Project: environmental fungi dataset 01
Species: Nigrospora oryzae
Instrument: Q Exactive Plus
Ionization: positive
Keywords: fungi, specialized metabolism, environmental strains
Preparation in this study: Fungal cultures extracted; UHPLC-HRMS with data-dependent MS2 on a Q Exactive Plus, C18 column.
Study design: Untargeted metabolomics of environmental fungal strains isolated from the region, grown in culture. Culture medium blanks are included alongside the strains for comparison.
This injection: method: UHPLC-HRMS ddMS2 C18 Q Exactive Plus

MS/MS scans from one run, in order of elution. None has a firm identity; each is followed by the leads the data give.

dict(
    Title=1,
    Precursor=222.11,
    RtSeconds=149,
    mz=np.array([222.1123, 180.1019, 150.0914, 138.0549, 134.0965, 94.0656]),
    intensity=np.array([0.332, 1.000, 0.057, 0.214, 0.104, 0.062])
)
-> Fragments with one fitting formula: 150.0914 C9H12NO+, 94.0656 C6H8N+.

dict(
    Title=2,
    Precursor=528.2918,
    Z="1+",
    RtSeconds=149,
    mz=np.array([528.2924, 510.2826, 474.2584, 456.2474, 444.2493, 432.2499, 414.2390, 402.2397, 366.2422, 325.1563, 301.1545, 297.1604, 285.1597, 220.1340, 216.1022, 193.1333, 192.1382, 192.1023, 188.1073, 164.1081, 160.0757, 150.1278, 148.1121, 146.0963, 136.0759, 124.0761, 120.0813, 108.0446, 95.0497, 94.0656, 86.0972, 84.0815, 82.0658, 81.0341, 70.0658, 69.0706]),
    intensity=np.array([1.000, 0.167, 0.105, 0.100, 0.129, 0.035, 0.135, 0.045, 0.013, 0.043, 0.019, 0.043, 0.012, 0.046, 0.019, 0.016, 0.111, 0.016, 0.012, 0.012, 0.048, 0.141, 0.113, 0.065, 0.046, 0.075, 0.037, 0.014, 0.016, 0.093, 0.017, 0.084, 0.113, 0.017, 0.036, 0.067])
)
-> Fragments with one fitting formula: 160.0757 C10H10NO+, 150.1278 C10H16N+, 148.1121 C10H14N+, 136.0759 C8H10NO+, 124.0761 C7H10NO+, 120.0813 C8H10N+, 94.0656 C6H8N+, 70.0658 C4H8N+.

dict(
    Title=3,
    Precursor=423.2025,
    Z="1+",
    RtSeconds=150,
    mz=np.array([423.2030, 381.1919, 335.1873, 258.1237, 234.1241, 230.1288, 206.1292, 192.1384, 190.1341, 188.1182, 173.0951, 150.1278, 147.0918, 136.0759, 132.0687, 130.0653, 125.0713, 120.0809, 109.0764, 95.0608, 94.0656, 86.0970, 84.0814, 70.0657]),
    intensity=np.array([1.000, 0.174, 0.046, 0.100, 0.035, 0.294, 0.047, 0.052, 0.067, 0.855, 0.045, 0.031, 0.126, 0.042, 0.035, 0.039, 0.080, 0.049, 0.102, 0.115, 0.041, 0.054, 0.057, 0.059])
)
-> Fragments with one fitting formula: 147.0918 C9H11N2+, 125.0713 C6H9N2O+, 120.0809 C8H10N+, 109.0764 C6H9N2+, 95.0608 C5H7N2+, 86.0970 C5H12N+, 84.0814 C5H10N+, 70.0657 C4H8N+.

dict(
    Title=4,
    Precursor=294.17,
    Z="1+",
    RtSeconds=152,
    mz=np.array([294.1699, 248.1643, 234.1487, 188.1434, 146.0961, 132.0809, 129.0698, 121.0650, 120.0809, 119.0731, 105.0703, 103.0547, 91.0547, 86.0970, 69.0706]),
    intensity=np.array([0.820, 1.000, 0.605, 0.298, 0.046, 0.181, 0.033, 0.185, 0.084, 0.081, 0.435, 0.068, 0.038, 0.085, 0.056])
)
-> Fragments with one fitting formula: 132.0809 C9H10N+, 121.0650 C8H9O+, 120.0809 C8H10N+, 105.0703 C8H9+, 103.0547 C8H7+, 86.0970 C5H12N+.

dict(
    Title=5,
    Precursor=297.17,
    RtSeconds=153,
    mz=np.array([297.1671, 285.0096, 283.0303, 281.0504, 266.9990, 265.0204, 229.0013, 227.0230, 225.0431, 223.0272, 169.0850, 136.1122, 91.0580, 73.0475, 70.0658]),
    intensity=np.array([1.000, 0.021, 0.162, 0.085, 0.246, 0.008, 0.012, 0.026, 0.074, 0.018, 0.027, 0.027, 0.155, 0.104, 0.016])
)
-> Likely siloxane background ion. (p = 0.95)

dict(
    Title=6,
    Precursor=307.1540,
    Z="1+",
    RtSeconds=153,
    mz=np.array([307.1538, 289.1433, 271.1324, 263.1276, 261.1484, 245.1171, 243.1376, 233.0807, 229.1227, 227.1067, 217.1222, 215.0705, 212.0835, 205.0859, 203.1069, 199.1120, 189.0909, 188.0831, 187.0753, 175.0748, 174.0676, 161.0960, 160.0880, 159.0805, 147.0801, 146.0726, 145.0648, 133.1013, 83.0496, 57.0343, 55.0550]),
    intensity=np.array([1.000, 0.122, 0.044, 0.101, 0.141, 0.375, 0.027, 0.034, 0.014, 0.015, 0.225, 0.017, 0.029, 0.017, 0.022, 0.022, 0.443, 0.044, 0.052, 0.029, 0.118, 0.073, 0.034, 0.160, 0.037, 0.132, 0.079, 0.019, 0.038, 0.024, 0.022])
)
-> Fragments with one fitting formula: 161.0960 C11H13O+, 159.0805 C11H11O+, 145.0648 C10H9O+, 83.0496 C5H7O+.

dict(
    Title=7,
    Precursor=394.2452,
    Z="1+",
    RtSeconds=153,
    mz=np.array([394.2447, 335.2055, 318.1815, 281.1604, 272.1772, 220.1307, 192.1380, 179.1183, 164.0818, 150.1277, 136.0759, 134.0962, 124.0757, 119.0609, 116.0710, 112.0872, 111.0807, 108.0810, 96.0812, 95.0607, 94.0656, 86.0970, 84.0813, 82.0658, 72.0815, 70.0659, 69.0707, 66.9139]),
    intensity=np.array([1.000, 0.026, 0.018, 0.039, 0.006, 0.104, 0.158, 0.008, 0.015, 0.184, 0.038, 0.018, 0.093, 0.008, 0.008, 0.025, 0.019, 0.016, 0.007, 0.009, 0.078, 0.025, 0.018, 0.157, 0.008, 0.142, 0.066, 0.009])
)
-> Fragments with one fitting formula: 150.1277 C10H16N+, 136.0759 C8H10NO+, 124.0757 C7H10NO+, 112.0872 C5H10N3+, 111.0807 C7H11O+, 94.0656 C6H8N+, 86.0970 C5H12N+, 82.0658 C5H8N+.

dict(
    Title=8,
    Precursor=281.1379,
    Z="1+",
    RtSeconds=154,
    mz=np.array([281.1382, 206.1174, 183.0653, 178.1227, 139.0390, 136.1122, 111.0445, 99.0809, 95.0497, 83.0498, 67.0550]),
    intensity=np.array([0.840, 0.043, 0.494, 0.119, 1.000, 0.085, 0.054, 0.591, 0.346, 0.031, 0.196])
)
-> Fragments with one fitting formula: 139.0390 C7H7O3+, 136.1122 C9H14N+, 111.0445 C6H7O2+, 99.0809 C6H11O+, 95.0497 C6H7O+.

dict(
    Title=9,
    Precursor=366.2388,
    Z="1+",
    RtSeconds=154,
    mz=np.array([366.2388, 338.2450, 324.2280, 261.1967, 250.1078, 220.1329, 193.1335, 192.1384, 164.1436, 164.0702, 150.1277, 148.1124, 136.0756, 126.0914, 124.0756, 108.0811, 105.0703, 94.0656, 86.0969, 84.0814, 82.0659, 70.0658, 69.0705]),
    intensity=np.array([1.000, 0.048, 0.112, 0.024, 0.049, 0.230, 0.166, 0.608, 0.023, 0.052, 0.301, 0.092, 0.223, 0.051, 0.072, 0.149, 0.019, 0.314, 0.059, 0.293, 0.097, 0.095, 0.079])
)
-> Fragments with one fitting formula: 150.1277 C10H16N+, 148.1124 C10H14N+, 136.0756 C8H10NO+, 124.0756 C7H10NO+, 108.0811 C7H10N+, 94.0656 C6H8N+, 84.0814 C5H10N+, 69.0705 C5H9+.

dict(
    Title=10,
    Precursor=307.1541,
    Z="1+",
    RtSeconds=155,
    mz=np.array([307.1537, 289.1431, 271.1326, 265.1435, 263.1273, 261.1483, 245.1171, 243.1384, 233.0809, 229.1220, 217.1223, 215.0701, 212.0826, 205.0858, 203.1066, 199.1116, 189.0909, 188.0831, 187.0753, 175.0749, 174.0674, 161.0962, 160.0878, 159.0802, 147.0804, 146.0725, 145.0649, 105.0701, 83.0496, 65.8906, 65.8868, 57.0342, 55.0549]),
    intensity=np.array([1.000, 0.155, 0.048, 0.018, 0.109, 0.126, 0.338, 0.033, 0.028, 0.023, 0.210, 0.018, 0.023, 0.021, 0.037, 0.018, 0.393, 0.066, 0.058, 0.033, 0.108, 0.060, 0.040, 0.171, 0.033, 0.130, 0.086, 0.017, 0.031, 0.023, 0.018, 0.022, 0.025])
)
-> Fragments with one fitting formula: 161.0962 C11H13O+, 160.0878 C9H10N3+, 147.0804 C10H11O+, 145.0649 C10H9O+, 83.0496 C5H7O+.

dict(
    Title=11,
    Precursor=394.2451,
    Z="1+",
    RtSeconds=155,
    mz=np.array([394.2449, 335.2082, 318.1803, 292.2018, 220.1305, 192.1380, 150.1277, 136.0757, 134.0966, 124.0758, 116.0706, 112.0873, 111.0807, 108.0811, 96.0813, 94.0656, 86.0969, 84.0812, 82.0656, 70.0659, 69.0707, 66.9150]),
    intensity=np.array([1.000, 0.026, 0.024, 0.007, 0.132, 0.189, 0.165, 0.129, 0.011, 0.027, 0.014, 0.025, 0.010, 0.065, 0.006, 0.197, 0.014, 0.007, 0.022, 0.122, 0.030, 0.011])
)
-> Fragments with one fitting formula: 150.1277 C10H16N+, 136.0757 C8H10NO+, 124.0758 C7H10NO+, 112.0873 C5H10N3+, 108.0811 C7H10N+, 94.0656 C6H8N+, 86.0969 C5H12N+, 82.0656 C5H8N+.

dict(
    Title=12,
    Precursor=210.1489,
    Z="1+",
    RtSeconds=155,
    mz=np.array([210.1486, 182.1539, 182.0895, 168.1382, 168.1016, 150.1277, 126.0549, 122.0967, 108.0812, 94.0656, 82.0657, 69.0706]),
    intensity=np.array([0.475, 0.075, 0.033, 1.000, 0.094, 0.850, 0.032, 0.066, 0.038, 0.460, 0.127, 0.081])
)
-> Fragments with one fitting formula: 168.1382 C10H18NO+, 150.1277 C10H16N+, 122.0967 C8H12N+, 94.0656 C6H8N+, 82.0657 C5H8N+.

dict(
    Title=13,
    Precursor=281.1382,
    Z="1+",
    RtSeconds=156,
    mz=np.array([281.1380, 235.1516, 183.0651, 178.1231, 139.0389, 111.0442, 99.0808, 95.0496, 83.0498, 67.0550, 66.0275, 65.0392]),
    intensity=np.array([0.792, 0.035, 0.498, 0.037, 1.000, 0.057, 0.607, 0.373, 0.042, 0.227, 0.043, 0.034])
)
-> Fragments with one fitting formula: 139.0389 C7H7O3+, 111.0442 C6H7O2+, 99.0808 C6H11O+, 95.0496 C6H7O+.

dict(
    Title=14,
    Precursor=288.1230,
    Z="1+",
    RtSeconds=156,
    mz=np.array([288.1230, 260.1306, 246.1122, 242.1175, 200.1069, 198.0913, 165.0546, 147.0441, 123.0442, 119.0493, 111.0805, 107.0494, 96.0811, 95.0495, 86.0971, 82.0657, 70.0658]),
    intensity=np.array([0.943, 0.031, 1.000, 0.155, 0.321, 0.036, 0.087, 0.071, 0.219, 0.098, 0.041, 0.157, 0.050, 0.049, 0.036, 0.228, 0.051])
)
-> Fragments with one fitting formula: 123.0442 C7H7O2+, 107.0494 C7H7O+, 96.0811 C6H10N+, 82.0657 C5H8N+.

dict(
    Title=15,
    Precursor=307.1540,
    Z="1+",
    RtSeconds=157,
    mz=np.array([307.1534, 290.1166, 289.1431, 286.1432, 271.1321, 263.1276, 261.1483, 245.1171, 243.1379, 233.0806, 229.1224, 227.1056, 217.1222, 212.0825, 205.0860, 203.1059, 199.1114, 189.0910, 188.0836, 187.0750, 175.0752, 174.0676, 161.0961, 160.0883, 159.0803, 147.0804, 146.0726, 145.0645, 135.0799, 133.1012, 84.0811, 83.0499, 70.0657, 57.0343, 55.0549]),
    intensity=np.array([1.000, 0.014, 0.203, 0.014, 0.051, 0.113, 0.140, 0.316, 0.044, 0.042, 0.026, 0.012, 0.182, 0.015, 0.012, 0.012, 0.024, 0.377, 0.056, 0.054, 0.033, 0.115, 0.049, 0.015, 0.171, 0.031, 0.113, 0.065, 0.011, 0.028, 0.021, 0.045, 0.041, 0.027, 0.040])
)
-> Fragments with one fitting formula: 161.0961 C11H13O+, 147.0804 C10H11O+, 133.1012 C10H13+, 84.0811 C5H10N+, 70.0657 C4H8N+.

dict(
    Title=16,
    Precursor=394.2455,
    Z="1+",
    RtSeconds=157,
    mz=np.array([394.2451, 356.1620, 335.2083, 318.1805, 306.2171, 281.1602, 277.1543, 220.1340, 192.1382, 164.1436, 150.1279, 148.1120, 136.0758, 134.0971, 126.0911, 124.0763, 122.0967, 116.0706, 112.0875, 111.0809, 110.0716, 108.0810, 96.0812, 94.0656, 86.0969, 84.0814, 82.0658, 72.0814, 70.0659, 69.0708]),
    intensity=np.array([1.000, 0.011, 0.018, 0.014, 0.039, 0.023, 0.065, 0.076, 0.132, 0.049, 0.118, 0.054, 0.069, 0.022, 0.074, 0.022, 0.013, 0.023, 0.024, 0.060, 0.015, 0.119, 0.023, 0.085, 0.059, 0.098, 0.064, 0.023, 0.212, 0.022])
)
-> Fragments with one fitting formula: 150.1279 C10H16N+, 136.0758 C8H10NO+, 111.0809 C7H11O+, 108.0810 C7H10N+, 94.0656 C6H8N+, 86.0969 C5H12N+, 84.0814 C5H10N+, 82.0658 C5H8N+.
